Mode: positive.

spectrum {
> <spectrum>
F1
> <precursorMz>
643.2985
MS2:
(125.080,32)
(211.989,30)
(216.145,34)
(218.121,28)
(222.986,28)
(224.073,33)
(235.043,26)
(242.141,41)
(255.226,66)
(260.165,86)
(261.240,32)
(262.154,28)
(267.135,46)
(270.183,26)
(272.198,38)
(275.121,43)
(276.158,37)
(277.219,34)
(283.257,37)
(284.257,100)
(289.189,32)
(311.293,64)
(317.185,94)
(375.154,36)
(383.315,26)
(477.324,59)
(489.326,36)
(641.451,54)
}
Best ion formula, uncertain: C33H50NaO7P2+. Another ion of the same compound would help confirm this. Elutes at 7.2 min.
Annotated peaks: 311.293: C20H39O2+; 289.189: C13H31NaO3P+; 261.240: C15H33O3+

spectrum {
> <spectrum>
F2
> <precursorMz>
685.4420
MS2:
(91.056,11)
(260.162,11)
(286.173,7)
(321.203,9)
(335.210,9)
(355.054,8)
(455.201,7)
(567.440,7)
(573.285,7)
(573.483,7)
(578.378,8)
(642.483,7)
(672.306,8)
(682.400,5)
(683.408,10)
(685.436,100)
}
Best ion formula, uncertain: C42H63NaO4P+. Another ion of the same compound would help confirm this. Elutes at 8.2 min.

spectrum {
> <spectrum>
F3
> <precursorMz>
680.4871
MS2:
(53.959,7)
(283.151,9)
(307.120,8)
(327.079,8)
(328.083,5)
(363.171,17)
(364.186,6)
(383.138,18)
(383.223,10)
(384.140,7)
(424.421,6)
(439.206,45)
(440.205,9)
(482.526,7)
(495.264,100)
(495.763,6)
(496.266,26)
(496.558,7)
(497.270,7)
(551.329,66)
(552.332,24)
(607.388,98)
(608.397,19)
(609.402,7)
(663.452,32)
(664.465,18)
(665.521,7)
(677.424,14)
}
[M+NH4]+ of C42H63O4P, probably Tris(2,4-di-tert-butylphenyl)phosphate, CC(C)(C)c1ccc(OP(=O)(Oc2ccc(C(C)(C)C)cc2C(C)(C)C)Oc2ccc(C(C)(C)C)cc2C(C)(C)C)c(C(C)(C)C)c1. Elutes at 7.8 min.
Annotated peaks: 663.452: C42H64O4P+ loss of NH3; 607.388: C38H56O4P+ loss of C4H11N; 551.329: C34H48O4P+ loss of C8H19N; 495.264: C30H40O4P+ loss of C12H27N; 439.206: C26H32O4P+; 383.138: C22H24O4P+; 283.151: C22H19+
Possible structures for C42H63O4P [M+NH4]+ (probability): Tris(2,4-di-tert-butylphenyl)phosphate, CC(C)(C)c1ccc(OP(=O)(Oc2ccc(C(C)(C)C)cc2C(C)(C)C)Oc2ccc(C(C)(C)C)cc2C(C)(C)C)c(C(C)(C)C)c1 0.83; something else 0.17

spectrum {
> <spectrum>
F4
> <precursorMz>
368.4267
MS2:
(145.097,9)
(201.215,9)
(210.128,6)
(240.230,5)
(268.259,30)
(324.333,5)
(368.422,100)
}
Best ion formula, uncertain: C25H54N+. This scan alone may not settle the call. Elutes at 8.5 min.

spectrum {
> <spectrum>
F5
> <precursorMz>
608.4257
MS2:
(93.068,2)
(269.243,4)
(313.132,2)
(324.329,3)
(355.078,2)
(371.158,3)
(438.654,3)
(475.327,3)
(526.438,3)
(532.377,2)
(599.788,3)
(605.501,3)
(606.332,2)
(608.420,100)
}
Best ion formula, uncertain: C36H60NNaO3P+. Another ion of the same compound would help confirm this. Elutes at 8.3 min.

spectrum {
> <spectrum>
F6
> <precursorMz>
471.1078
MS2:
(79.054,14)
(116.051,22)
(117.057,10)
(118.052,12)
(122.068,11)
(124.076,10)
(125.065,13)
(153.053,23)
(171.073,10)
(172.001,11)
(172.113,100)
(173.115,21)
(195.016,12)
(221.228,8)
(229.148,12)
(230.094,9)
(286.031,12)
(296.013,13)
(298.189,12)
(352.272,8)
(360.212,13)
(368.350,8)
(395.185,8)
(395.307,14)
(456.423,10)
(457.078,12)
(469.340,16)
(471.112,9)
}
The ion is C26H16N4NaO4+. Another ion of the same compound would help confirm this. Elutes at 7.1 min.

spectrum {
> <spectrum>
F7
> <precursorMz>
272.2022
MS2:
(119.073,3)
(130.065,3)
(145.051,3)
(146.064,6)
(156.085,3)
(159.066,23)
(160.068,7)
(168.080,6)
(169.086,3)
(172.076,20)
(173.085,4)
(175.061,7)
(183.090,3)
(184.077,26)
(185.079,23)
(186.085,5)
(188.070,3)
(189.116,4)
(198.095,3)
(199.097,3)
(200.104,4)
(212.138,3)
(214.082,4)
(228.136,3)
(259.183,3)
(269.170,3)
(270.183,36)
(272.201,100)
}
Best ion formula, uncertain: C18H26NO+. This scan alone may not settle the call. Elutes at 7.2 min.

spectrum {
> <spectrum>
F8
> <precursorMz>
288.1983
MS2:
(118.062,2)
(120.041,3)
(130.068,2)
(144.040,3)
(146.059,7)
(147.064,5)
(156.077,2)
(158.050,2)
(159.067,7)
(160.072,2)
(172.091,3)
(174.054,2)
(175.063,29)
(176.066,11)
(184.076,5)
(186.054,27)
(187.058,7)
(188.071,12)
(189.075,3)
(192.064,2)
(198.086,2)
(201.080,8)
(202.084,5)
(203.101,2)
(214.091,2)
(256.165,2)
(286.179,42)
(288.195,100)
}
The ion is C18H26NO2+. Elutes at 8.4 min.

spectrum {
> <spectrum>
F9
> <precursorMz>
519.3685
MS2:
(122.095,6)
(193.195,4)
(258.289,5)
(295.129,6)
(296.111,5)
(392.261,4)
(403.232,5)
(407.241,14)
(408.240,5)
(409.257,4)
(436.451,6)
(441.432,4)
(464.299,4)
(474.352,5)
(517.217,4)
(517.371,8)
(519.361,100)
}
Best ion formula, uncertain: C29H52NaO6+. This scan alone may not settle the call. Elutes at 7.5 min.

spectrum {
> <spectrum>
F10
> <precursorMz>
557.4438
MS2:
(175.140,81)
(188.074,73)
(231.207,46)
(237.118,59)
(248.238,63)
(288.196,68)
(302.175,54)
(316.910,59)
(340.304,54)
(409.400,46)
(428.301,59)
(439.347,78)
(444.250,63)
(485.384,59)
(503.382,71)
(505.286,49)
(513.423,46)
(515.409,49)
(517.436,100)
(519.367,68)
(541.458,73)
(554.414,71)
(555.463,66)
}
Best ion formula, uncertain: C30H62NaO7+. Another ion of the same compound would help confirm this. Elutes at 7.4 min.

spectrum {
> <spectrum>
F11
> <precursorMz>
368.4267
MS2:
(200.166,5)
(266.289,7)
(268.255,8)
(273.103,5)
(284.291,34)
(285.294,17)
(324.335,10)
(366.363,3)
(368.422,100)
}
Best ion formula, uncertain: C25H54N+. This scan alone may not settle the call. Elutes at 7.5 min.

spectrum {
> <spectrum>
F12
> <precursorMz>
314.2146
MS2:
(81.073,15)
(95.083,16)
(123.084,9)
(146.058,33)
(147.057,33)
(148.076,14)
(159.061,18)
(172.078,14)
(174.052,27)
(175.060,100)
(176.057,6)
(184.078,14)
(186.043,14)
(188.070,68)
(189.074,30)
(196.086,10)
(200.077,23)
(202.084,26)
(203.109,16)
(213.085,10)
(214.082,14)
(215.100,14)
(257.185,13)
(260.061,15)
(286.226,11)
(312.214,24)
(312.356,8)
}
Best ion formula, uncertain: C20H28NO2+. Much of the strong signal is not assigned to this ion. Elutes at 7.1 min.

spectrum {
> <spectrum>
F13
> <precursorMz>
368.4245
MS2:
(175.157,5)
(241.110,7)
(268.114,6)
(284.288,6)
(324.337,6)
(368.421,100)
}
Best ion formula, uncertain: C25H54N+. Elutes at 7.9 min.

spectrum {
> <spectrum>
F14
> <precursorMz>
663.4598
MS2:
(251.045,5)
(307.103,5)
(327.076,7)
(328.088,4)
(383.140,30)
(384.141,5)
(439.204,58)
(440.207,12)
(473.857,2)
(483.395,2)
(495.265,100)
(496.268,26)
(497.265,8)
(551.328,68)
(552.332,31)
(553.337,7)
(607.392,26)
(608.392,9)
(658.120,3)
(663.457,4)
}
[M+H]+ of C42H63O4P, probably Tris(2,4-di-tert-butylphenyl)phosphate, CC(C)(C)c1ccc(OP(=O)(Oc2ccc(C(C)(C)C)cc2C(C)(C)C)Oc2ccc(C(C)(C)C)cc2C(C)(C)C)c(C(C)(C)C)c1. Elutes at 7.8 min.
Annotated peaks: 663.457: C42H64O4P+ precursor; 607.392: C38H56O4P+ loss of C4H8; 551.328: C34H48O4P+ loss of C8H16; 495.265: C30H40O4P+ loss of C12H24; 439.204: C26H32O4P+; 383.140: C22H24O4P+; 327.076: C18H16O4P+; 251.045: C12H12O4P+
Possible structures for C42H63O4P [M+H]+ (probability): Tris(2,4-di-tert-butylphenyl)phosphate, CC(C)(C)c1ccc(OP(=O)(Oc2ccc(C(C)(C)C)cc2C(C)(C)C)Oc2ccc(C(C)(C)C)cc2C(C)(C)C)c(C(C)(C)C)c1 0.84; something else 0.16

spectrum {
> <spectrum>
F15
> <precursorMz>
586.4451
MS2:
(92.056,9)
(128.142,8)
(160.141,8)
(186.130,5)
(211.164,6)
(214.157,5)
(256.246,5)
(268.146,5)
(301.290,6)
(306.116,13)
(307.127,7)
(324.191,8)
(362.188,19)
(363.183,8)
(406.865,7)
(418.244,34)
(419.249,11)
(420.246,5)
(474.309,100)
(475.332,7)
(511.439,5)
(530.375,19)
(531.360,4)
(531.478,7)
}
Best ion formula, uncertain: C36H61NO3P+. This scan alone may not settle the call. Elutes at 8.3 min.
Annotated peaks: 530.375: C32H53NO3P+ loss of C4H8; 475.332: C29H48O3P+ loss of C7H13N; 474.309: C28H45NO3P+ loss of C8H16; 362.188: C20H29NO3P+; 301.290: C22H37+; 128.142: C8H18N+

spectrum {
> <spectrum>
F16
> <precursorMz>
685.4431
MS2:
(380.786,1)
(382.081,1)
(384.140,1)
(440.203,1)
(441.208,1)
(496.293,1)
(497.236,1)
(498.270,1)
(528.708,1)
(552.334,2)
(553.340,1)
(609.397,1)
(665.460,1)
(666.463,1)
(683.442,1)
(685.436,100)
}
The ion is C42H63NaO4P+. Another ion of the same compound would help confirm this. Elutes at 7.9 min.

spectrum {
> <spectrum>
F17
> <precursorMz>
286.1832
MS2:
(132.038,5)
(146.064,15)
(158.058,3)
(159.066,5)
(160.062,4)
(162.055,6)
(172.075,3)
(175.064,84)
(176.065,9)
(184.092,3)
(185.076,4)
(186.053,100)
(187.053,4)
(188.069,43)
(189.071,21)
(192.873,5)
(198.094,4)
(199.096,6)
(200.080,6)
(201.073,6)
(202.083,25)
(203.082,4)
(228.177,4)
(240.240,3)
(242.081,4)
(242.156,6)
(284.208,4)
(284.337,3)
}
Reads as calcium adduct ion (CaC15H29NNa+). Elutes at 8.5 min.

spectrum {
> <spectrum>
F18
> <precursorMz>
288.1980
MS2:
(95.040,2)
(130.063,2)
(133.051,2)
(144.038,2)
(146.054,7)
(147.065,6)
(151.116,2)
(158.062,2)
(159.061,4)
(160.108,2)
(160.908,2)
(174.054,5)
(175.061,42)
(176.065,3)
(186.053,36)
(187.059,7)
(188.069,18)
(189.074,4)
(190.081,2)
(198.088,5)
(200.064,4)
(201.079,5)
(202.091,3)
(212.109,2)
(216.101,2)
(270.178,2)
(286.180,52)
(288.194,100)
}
Reads as calcium adduct ion (CaC17H30N+). Elutes at 6.9 min.

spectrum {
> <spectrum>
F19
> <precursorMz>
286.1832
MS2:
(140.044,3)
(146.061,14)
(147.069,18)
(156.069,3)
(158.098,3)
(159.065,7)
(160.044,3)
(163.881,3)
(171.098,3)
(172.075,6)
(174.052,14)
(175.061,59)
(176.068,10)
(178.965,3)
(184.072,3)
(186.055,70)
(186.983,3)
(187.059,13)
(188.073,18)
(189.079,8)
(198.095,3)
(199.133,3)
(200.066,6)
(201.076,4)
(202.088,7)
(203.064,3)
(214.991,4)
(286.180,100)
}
Reads as calcium adduct ion (CaC15H29NNa+). Elutes at 7.2 min.

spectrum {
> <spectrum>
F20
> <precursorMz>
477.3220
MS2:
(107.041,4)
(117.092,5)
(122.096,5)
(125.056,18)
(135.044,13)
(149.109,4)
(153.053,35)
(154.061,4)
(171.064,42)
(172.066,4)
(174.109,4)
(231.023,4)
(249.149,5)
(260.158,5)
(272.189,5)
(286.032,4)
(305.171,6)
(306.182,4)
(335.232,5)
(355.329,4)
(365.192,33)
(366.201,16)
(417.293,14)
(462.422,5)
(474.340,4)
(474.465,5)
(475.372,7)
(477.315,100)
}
Ion C26H46NaO6+, likely [M+Na]+ of C26H46O6; structure open. Elutes at 7.1 min.
Annotated peaks: 477.315: C26H46NaO6+ precursor; 417.293: C24H42NaO4+ loss of C2H4O2; 365.192: C18H30NaO6+ loss of C8H16; 305.171: C16H26NaO4+ loss of C10H20O2; 135.044: C8H7O2+; 125.056: C5H10NaO2+; 117.092: C6H13O2+
Possible structures for C26H46O6 [M+Na]+ (probability): CCCCC(CC)COC(=O)C1CCC(OC(C)=O)CC1C(=O)OCC(CC)CCCC (in silico) 0.06; CCCCC(CC)COC(=O)C1CC(OC(C)=O)CC(C(=O)OCC(CC)CCCC)C1 (in silico) 0.04; something else 0.90

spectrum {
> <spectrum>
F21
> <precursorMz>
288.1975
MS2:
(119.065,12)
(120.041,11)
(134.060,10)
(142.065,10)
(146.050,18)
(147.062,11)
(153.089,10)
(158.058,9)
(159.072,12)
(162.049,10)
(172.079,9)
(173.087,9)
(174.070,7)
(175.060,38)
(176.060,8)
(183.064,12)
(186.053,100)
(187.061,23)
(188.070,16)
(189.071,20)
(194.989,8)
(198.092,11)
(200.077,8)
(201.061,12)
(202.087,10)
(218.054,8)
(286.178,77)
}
Best ion formula, uncertain: C18H26NO2+. This scan alone may not settle the call. Elutes at 8.0 min.

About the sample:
Organism or sample type: Pseudomonas aeruginosa
MS platform: microTOF LC
Strain: PA14
Genotype: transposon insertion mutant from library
Extract: ethyl acetate/methanol
Dataset: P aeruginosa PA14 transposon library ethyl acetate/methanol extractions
